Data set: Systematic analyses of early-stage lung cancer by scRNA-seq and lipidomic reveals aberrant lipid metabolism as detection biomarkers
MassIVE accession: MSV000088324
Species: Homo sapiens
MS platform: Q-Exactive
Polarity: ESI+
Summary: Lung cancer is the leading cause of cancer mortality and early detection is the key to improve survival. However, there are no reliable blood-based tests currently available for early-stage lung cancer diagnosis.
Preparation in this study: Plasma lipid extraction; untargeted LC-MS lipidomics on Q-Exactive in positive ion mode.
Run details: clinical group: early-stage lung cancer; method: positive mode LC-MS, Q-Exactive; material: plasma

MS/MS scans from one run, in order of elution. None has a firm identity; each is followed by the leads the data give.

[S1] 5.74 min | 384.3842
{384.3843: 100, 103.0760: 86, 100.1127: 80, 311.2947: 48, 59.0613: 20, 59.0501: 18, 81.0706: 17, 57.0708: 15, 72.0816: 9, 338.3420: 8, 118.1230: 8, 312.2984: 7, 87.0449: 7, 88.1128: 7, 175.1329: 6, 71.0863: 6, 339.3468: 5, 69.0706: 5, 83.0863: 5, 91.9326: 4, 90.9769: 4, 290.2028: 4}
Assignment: Tentatively Diethylaminoethyl stearate, CCCCCCCCCCCCCCCCCC(=O)OCCN(CC)CC or a related isomer (C24H49NO2, [M+H]+). Class: Fatty Acyls.
Peaks: m/z 384.3843 C24H50NO2+ precursor | m/z 338.3420 C22H44NO+ | m/z 311.2947 C20H39O2+ | m/z 118.1230 C6H16NO+ | m/z 103.0760 C5H11O2+ | m/z 100.1127 C6H14N+ | m/z 88.1128 C5H14N+ | m/z 87.0449 C4H7O2+ | m/z 83.0863 C6H11+ | m/z 81.0706 C6H9+ | m/z 72.0816 C4H10N+ | m/z 71.0863 C5H11+ | m/z 69.0706 C5H9+ | m/z 59.0501 C3H7O+ | m/z 57.0708 C4H9+
Chance of each structure for C24H49NO2 [M+H]+: Diethylaminoethyl stearate, CCCCCCCCCCCCCCCCCC(=O)OCCN(CC)CC: 0.58 | something else: 0.42

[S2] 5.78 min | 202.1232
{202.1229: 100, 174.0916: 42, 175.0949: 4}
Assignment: [M+H]+ of C13H15NO; best candidate, uncertain: 6-ethoxy-2,4-dimethylquinoline, CCOc1ccc2nc(C)cc(C)c2c1.
Peaks: m/z 202.1229 C13H16NO+ precursor | m/z 174.0916 C11H12NO+
Chance of each structure for C13H15NO [M+H]+: 6-ethoxy-2,4-dimethylquinoline, CCOc1ccc2nc(C)cc(C)c2c1: 0.67 | something else: 0.33

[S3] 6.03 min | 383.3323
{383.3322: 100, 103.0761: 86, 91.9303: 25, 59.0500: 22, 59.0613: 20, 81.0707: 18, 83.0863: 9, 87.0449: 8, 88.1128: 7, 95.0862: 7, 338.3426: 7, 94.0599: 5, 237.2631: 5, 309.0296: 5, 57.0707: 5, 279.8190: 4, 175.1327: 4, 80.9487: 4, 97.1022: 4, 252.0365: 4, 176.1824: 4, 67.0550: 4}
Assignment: Tentative composition C27H43O+. This spectrum alone may not be enough to confirm it.

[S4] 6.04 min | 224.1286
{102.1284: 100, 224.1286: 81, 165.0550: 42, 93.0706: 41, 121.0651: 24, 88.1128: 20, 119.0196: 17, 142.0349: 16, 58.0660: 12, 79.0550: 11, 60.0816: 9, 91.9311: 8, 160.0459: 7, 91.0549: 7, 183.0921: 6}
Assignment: Composition C12H18NO3+; not identified further.
Peaks: m/z 224.1286 C12H18NO3+ precursor | m/z 165.0550 C9H9O3+ | m/z 121.0651 C8H9O+ | m/z 93.0706 C7H9+ | m/z 91.0549 C7H7+ | m/z 88.1128 C5H14N+ | m/z 79.0550 C6H7+ | m/z 60.0816 C3H10N+ | m/z 58.0660 C3H8N+

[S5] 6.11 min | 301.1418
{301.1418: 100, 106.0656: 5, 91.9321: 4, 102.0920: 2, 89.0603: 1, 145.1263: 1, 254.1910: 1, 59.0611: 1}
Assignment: Fragments with one fitting formula: 106.0656 C7H8N+, 89.0603 C4H9O2+, 59.0611 C2H7N2+. No confident formula. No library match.

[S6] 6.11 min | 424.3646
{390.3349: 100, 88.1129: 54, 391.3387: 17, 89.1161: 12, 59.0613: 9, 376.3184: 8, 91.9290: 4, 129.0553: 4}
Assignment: Fragments with one fitting formula: 88.1129 C5H14N+, 59.0613 C2H7N2+. No confident formula. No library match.

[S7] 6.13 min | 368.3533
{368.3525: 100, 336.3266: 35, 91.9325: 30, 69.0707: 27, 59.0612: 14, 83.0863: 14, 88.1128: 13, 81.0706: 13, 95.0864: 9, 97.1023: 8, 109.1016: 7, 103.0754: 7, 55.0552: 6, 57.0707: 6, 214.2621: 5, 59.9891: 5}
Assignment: C23H46NO2+; most likely C23H45NO2 as [M+H]+. No structure assigned. A better scan would help confirm this.
Peaks: m/z 368.3525 C23H46NO2+ precursor | m/z 336.3266 C22H42NO+ | m/z 109.1016 C8H13+ | m/z 103.0754 C5H11O2+ | m/z 97.1023 C7H13+ | m/z 95.0864 C7H11+ | m/z 88.1128 C5H14N+ | m/z 83.0863 C6H11+ | m/z 81.0706 C6H9+ | m/z 69.0707 C5H9+ | m/z 57.0707 C4H9+ | m/z 55.0552 C4H7+

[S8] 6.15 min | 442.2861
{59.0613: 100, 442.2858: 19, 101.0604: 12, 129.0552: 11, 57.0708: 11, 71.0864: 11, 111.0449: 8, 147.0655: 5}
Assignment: Fragments with one fitting formula: 71.0864 C5H11+, 59.0613 C2H7N2+, 57.0708 C4H9+. No confident formula. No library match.
